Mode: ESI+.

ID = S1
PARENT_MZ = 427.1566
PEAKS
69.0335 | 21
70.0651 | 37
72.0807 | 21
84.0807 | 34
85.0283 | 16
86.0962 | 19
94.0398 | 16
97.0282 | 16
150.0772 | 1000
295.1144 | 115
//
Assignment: [M+H]+ of C16H22N6O8; best candidate, uncertain: CC(O)C(NC(=O)N(C)c1ncnc2c1ncn2C1OC(CO)C(O)C1O)C(=O)O. Class: Purine nucleosides. CE 27.5.
Candidates for C16H22N6O8 [M+H]+, with the chance of each: CC(O)C(NC(=O)N(C)c1ncnc2c1ncn2C1OC(CO)C(O)C1O)C(=O)O 0.50; not listed 0.50

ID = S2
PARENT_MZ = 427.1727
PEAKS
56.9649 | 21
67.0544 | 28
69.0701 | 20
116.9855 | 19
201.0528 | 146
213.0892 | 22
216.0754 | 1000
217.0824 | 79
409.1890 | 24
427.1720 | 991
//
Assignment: C22H28NaO7+; most likely C22H28O7 as [M+Na]+. No structure assigned. CE 27.5.
Candidates for C22H28O7 [M+Na]+, with the chance of each: C=CCc1cc(OC)c(OC(C)C(O)c2cc(OC)c(O)c(OC)c2)c(OC)c1 0.17; C=CCc1cc(OC)c(OC(C)C(O)c2cc(O)c(OC)c(OC)c2)c(OC)c1 0.12; not listed 0.71

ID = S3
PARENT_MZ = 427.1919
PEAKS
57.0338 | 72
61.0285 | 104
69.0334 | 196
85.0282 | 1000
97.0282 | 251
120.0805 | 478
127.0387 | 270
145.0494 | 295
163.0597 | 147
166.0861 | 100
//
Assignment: Tentatively Linustatin, CC(C)(C#N)OC1OC(COC2OC(CO)C(O)C(O)C2O)C(O)C(O)C1O or a related isomer (C16H27NO11, [M+NH4]+). Class: Organooxygen compounds. CE 27.5.
Candidates for C16H27NO11 [M+NH4]+, with the chance of each: Linustatin, CC(C)(C#N)OC1OC(COC2OC(CO)C(O)C(O)C2O)C(O)C(O)C1O 0.41; CC(C)(C#N)OC1OC(CO)C(OC2OC(CO)C(O)C(O)C2O)C(O)C1O (in silico) 0.03; not listed 0.56

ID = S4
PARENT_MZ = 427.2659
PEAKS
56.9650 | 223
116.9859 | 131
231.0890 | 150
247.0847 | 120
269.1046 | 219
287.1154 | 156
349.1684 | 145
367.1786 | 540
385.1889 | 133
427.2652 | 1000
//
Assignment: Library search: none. Formula: undetermined. CE 27.5.

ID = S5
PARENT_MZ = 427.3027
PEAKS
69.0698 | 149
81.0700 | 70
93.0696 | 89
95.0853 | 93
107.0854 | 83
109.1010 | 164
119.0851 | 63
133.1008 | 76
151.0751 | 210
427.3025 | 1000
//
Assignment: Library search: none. Formula: undetermined. Fragments with one fitting formula: 109.1010 C8H13+, 95.0853 C7H11+, 69.0698 C5H9+. CE 27.5.

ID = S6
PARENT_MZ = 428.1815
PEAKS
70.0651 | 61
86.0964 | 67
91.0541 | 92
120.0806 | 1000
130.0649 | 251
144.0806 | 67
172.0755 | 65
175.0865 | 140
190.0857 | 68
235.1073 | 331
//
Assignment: Fragment formulas: 235.1073 C12H15N2O3+, 190.0857 C11H12NO2+, 175.0865 C10H11N2O+, 130.0649 C9H8N+, 120.0806 C8H10N+, 91.0541 C7H7+. Likely Asp-Phe-Phe, NC(CC(=O)O)C(=O)NC(Cc1ccccc1)C(=O)NC(Cc1ccccc1)C(=O)O or a close isomer (C22H25N3O6, [M+H]+). Class: Polypeptides. CE 27.5.
Candidates for C22H25N3O6 [M+H]+, with the chance of each: Asp-Phe-Phe, NC(CC(=O)O)C(=O)NC(Cc1ccccc1)C(=O)NC(Cc1ccccc1)C(=O)O 0.73; not listed 0.27

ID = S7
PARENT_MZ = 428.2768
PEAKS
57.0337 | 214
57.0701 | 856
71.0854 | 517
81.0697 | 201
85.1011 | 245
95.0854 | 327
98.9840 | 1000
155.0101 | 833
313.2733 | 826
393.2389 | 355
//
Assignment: Peaks explained: 155.0101 C3H8O5P+, 98.9840 H4O4P+, 57.0701 C4H9+. Likely the lipid LPA 16:0 (C19H39O7P, [M+NH4]+). CE 27.5.

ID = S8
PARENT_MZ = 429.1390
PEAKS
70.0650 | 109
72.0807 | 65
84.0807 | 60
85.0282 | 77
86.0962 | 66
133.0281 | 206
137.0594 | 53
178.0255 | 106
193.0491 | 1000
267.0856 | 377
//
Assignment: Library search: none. Formula: undetermined. Mass differences fit C6H10O5 to 267.0856. Fragments with one fitting formula: 86.0962 C5H12N+, 85.0282 C4H5O2+, 70.0650 C4H8N+. CE 27.5.

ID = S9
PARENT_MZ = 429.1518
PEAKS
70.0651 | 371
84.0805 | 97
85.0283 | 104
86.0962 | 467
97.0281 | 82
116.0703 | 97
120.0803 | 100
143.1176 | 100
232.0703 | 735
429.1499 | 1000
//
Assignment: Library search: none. Formula candidates: C19H21N6O6+, score 0.34. Fragments with one fitting formula: 86.0962 C5H12N+, 85.0283 C4H5O2+, 70.0651 C4H8N+. CE 27.5.

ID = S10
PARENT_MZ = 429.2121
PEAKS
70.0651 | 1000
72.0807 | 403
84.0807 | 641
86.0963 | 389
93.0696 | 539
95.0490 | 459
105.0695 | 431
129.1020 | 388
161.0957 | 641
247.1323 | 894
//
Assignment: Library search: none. Formula: undetermined. Fragments with one fitting formula: 93.0696 C7H9+, 84.0807 C5H10N+, 70.0651 C4H8N+. CE 27.5.

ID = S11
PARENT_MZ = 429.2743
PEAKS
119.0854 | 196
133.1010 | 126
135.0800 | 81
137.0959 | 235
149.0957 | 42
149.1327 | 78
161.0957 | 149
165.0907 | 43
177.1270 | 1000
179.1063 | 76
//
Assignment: Best ion formula, uncertain: C25H37N2O4+. CE 27.5.

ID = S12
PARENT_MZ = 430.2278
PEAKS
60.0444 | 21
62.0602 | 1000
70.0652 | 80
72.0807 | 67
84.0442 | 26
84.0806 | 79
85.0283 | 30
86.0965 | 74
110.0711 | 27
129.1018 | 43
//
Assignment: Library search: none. Formula: undetermined. Fragments with one fitting formula: 84.0806 C5H10N+, 70.0652 C4H8N+, 62.0602 C2H8NO+. CE 27.5.

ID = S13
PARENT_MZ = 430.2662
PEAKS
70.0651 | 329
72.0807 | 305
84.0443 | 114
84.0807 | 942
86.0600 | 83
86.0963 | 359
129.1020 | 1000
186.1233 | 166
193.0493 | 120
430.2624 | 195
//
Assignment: Best ion formula, uncertain: C19H36N5O6+. CE 27.5.

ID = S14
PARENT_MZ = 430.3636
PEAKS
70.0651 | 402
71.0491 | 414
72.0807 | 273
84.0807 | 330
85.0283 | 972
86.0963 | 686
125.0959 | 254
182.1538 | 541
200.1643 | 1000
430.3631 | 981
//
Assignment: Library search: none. Formula candidates: C23H48N3O4+, score 0.46. Fragments with one fitting formula: 86.0963 C5H12N+, 85.0283 C4H5O2+, 71.0491 C4H7O+. CE 27.5.

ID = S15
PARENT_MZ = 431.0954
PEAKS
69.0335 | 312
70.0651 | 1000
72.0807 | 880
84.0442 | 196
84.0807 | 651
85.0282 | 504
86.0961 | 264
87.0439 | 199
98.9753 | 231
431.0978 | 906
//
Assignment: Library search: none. Formula: undetermined. Fragments with one fitting formula: 84.0807 C5H10N+, 72.0807 C4H10N+, 70.0651 C4H8N+. CE 27.5.

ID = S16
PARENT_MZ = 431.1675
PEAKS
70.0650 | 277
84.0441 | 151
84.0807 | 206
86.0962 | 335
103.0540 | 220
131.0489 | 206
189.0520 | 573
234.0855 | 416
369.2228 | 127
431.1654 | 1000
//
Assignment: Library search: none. Formula: undetermined. Fragments with one fitting formula: 103.0540 C8H7+, 86.0962 C5H12N+, 70.0650 C4H8N+. CE 27.5.

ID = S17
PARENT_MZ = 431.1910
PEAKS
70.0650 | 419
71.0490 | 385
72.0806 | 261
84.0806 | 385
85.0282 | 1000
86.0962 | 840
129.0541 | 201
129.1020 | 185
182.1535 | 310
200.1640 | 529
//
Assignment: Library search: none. Formula: undetermined. Fragments with one fitting formula: 86.0962 C5H12N+, 85.0282 C4H5O2+, 70.0650 C4H8N+. CE 27.5.

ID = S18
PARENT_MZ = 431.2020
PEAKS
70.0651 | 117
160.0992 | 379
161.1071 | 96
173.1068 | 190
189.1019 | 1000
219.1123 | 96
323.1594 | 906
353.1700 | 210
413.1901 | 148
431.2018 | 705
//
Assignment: Best ion formula, uncertain: C19H31N2O9+. CE 27.5.

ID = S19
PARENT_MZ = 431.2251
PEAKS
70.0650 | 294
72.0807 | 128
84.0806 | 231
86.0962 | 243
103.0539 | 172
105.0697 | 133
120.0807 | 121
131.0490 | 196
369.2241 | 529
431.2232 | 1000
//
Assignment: Best ion formula, uncertain: C17H31N6O7+. The call may need more than this one scan. CE 27.5.

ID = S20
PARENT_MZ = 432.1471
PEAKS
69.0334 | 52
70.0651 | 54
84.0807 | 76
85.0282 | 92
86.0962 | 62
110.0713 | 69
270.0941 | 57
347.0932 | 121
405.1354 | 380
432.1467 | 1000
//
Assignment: Best ion formula, uncertain: C16H27NNaO11+. CE 27.5.

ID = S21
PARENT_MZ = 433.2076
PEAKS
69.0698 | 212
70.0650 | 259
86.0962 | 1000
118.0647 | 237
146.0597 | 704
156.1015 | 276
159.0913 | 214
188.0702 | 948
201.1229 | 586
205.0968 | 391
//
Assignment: Tentatively CCC(C)C(N)C(=O)NC(CC(=O)O)C(=O)NC(Cc1c[nH]c2ccccc12)C(=O)O or a related isomer (C21H28N4O6, [M+H]+). Class: Polypeptides. CE 27.5.
Candidates for C21H28N4O6 [M+H]+, with the chance of each: CCC(C)C(N)C(=O)NC(CC(=O)O)C(=O)NC(Cc1c[nH]c2ccccc12)C(=O)O 0.60; not listed 0.40

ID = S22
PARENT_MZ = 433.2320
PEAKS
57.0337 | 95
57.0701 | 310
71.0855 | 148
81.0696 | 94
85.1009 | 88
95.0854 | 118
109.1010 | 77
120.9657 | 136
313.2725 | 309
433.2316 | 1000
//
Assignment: Likely the lipid LPA 16:0 (C19H39O7P, [M+Na]+). CE 27.5.

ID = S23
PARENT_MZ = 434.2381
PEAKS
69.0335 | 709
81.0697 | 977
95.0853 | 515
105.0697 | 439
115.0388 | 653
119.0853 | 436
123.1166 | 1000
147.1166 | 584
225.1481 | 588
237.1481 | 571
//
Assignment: Best ion formula, uncertain: C20H36NO9+. Class: Prenol lipids. CE 27.5.

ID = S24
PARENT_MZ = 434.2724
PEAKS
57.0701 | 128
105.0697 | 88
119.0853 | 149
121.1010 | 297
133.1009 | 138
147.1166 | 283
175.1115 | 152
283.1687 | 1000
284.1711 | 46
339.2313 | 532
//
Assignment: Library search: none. Formula candidates: C25H40NO3S+, score 0.86. The first would be C25H39NO3S as [M+H]+. If C25H40NO3S+: peaks explained: 339.2313 C23H31O2+, 283.1687 C19H23O2+, 121.1010 C9H13+. CE 27.5.

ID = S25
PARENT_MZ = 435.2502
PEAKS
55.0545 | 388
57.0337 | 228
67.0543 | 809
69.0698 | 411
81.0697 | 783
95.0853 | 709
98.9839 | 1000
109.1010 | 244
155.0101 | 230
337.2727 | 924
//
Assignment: Fragment formulas: 337.2727 C21H37O3+, 98.9839 H4O4P+, 81.0697 C6H9+, 67.0543 C5H7+. A weak lead: LPA 18:2, C21H39O7P, [M+H]+. CE 27.5.

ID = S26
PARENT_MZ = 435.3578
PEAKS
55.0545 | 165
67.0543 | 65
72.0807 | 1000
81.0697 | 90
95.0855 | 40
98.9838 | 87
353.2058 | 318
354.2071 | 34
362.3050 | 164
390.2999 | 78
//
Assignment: C26H47N2O3+; most likely C26H46N2O3 as [M+H]+. No structure assigned. Class: Carboxylic acids and derivatives. CE 27.5.

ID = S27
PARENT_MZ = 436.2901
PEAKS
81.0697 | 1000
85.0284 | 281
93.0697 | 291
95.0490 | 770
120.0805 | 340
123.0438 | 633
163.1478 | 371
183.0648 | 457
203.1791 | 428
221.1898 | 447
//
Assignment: Best ion formula, uncertain: C21H42NO8+. CE 27.5.

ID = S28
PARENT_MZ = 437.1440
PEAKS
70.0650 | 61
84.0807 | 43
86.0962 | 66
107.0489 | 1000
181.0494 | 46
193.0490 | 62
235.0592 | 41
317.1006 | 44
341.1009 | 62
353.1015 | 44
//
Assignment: Tentatively Nothofagin, O=C(CCc1ccc(O)cc1)c1c(O)cc(O)c(C2OC(CO)C(O)C(O)C2O)c1O or a related isomer (C21H24O10, [M+H]+). Class: Linear 1,3-diarylpropanoids. CE 27.5.
Candidates for C21H24O10 [M+H]+, with the chance of each: Nothofagin, O=C(CCc1ccc(O)cc1)c1c(O)cc(O)c(C2OC(CO)C(O)C(O)C2O)c1O 0.20; not listed 0.80

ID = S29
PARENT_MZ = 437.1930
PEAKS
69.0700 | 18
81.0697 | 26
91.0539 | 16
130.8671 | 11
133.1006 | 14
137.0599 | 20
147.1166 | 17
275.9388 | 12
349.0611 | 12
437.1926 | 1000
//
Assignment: Best ion formula, uncertain: C24H30NaO6+. CE 27.5.

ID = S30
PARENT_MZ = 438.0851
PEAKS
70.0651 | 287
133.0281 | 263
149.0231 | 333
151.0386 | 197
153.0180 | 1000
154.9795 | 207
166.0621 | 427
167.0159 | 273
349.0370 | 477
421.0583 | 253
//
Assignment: Main product ions: 349.0370 C16H13O7S+, 153.0180 C7H5O4+, 149.0231 C8H5O3+, 70.0651 C4H8N+. C19H20NO9S+; most likely C19H19NO9S as [M+H]+. No structure assigned. CE 27.5.

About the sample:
Study organism: Manihot esculenta
Instrument: Q Exactive
Data set: Reference metabolome of Manihot esculenta, several tissues, redundant spectra removed
